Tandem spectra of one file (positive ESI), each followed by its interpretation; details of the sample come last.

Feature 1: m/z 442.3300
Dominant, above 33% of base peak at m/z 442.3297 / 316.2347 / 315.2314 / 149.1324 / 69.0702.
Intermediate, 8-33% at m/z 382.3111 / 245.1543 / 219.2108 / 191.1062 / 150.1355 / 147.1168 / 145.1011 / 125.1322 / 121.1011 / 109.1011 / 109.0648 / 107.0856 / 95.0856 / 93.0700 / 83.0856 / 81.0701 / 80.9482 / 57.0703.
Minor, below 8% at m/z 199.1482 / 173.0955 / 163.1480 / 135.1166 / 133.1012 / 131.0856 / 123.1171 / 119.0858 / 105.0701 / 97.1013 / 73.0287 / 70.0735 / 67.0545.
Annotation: Precursor loses C2H4O2 to 382.3111. Main product ions: 315.2314 C21H31O2+, 69.0702 C5H9+. Best ion formula, uncertain: C28H44NO3+. Elutes at 338 s.

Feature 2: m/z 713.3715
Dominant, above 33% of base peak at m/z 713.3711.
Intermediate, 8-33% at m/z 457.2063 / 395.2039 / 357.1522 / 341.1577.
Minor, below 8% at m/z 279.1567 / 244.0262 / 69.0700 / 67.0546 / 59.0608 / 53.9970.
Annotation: Best ion formula, uncertain: C36H57O14+. A better scan would help confirm this. Elutes at 331 s.

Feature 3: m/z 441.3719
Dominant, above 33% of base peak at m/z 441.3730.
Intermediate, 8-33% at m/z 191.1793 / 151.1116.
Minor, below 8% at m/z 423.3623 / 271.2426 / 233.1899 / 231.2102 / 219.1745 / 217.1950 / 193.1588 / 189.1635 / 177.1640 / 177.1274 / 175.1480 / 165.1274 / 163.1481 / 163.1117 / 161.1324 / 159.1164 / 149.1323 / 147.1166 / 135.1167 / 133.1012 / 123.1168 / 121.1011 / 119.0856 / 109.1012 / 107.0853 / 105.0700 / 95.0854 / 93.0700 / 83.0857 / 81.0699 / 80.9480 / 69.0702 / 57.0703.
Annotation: Precursor loses H2O to 423.3623. Ion C30H49O2+, likely [M+H]+ of C30H48O2; structure open. Likely class: Prenol lipids. A better scan would help confirm this. Elutes at 333 s.

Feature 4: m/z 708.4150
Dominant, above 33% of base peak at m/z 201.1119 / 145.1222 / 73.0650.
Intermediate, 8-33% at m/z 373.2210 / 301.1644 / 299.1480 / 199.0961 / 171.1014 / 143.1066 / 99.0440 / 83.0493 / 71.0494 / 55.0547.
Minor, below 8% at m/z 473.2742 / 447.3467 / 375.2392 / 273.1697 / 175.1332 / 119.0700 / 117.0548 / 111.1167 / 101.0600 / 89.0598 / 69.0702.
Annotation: Fragments with one fitting formula: 143.1066 C8H15O2+, 83.0493 C5H7O+, 73.0650 C4H9O+, 71.0494 C4H7O+, 55.0547 C4H7+. Formula candidates: C34H62NO14+ (score 0.42, explains 100%). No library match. Elutes at 328 s.

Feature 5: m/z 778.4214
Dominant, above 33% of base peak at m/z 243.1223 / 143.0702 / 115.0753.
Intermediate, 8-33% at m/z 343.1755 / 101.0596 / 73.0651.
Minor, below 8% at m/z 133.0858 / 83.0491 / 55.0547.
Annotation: Fragments with one fitting formula: 83.0491 C5H7O+, 73.0651 C4H9O+, 55.0547 C4H7+. No confident formula. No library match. Elutes at 333 s.

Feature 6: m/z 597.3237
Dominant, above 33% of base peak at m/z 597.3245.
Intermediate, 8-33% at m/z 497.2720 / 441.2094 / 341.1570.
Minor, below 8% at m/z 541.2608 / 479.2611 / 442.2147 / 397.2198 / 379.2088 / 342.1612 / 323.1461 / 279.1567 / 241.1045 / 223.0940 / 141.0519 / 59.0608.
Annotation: Precursor loses C4H8 to 541.2608. Fragment formulas: 541.2608 C25H42NaO11+, 479.2611 C24H40NaO8+, 379.2088 C19H32NaO6+, 341.1570 C15H26NaO7+, 323.1461 C15H24NaO6+, 241.1045 C10H18NaO5+. Best ion formula, uncertain: C29H50NaO11+. Elutes at 334 s.

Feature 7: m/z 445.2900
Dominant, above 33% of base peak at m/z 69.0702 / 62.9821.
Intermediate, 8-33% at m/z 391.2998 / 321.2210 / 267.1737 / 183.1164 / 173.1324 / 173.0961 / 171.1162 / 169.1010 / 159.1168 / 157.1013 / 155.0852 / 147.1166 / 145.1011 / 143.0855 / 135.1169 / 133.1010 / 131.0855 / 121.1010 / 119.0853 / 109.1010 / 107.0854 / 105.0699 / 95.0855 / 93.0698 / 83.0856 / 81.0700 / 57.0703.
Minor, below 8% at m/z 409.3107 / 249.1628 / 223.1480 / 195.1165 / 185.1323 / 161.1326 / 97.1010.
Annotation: Fragments with one fitting formula: 147.1166 C11H15+, 145.1011 C11H13+, 133.1010 C10H13+, 81.0700 C6H9+, 69.0702 C5H9+. No confident formula. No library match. Elutes at 330 s.

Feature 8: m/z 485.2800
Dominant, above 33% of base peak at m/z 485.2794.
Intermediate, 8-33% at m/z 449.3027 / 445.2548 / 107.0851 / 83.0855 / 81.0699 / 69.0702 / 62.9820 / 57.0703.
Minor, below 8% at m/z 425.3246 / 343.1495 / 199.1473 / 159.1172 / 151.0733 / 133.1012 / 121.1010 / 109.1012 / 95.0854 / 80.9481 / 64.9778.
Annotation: Precursor loses HCl to 449.3027. Fragments with one fitting formula: 107.0851 C8H11+, 83.0855 C6H11+, 81.0699 C6H9+, 69.0702 C5H9+, 57.0703 C4H9+. No confident formula. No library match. Elutes at 330 s.

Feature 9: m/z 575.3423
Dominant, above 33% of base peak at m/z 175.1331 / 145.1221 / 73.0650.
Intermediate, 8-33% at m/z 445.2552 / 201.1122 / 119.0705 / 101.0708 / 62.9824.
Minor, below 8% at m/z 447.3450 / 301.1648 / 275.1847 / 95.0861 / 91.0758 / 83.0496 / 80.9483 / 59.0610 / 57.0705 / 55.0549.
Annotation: Fragments with one fitting formula: 119.0705 C5H11O3+, 101.0708 C4H9N2O+, 91.0758 C4H11O2+, 73.0650 C4H9O+, 55.0549 C4H7+. No confident formula. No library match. Elutes at 335 s.

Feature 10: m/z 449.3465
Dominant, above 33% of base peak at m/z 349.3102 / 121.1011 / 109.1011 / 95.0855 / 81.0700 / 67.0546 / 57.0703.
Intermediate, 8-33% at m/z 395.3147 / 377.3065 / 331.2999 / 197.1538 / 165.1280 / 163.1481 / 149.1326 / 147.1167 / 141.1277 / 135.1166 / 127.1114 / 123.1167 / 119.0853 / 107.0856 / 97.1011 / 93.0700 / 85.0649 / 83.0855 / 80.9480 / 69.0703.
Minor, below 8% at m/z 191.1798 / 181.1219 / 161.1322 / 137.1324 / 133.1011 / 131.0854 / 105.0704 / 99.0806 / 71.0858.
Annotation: Precursor loses 3 H2O to 395.3147. Formula candidates: C24H49O7+ (score 0.81, explains 96%). Top candidate: [M+H]+ of C24H48O7. If C24H49O7+: fragment formulas: 349.3102 C23H41O2+, 81.0700 C6H9+. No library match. Elutes at 336 s.

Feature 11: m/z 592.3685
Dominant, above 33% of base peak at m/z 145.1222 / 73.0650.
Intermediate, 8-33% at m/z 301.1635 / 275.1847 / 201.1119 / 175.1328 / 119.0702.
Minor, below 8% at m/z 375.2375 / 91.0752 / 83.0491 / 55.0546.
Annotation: Fragment formulas: 275.1847 C14H27O5+, 201.1119 C10H17O4+, 175.1328 C9H19O3+, 145.1222 C8H17O2+, 119.0702 C5H11O3+, 73.0650 C4H9O+. Best ion formula, uncertain: C29H54NO11+. Elutes at 334 s.

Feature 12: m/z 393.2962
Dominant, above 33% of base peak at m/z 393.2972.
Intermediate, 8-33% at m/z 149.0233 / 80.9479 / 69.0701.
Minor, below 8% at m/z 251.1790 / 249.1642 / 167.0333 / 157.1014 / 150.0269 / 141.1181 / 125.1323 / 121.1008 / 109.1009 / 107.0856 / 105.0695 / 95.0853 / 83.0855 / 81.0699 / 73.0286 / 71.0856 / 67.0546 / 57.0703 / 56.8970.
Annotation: Ion C22H42NaO4+, likely [M+Na]+ of C22H42O4; structure open. Another ion of the same compound would help confirm this. Elutes at 341 s.

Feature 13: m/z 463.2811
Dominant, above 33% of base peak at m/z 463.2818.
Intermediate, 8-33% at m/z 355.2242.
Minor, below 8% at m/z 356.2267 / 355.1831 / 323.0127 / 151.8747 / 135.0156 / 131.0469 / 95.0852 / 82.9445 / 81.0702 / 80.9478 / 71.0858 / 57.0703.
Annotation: Main product ions: 355.2242 C21H32NaO3+, 57.0703 C4H9+. Ion C28H40NaO4+, likely [M+Na]+ of C28H40O4; structure open. Elutes at 339 s.
Candidates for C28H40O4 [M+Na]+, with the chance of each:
- Jiangxienone, CC(C)C(C)C=CC(C)C1CCC2C(=CC(=O)OC3(C)CCC=CC3=O)C(=O)CCC21C, p=48%
- none of these, p=52%

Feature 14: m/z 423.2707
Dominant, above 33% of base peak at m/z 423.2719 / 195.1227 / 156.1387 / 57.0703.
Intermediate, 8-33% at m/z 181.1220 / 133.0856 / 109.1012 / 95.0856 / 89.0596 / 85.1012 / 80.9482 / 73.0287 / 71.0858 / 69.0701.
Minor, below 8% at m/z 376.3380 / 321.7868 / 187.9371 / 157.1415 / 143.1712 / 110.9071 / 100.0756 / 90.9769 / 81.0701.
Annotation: Ion C22H40NaO6+, likely [M+Na]+ of C22H40O6; structure open. Another ion of the same compound would help confirm this. Elutes at 332 s.

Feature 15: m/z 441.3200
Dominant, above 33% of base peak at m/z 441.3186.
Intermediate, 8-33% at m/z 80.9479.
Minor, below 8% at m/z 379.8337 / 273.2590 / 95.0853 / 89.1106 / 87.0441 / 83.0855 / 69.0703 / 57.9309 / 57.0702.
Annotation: Best ion formula, uncertain: C23H46NaO6+. Another ion of the same compound would help confirm this. Elutes at 342 s.

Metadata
Source given for the study: environmental samples
MS platform: Q Exactive
Preparation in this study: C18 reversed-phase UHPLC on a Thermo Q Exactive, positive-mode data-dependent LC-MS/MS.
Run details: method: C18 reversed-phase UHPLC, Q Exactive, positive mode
Title: EMP 500 Metabolomics
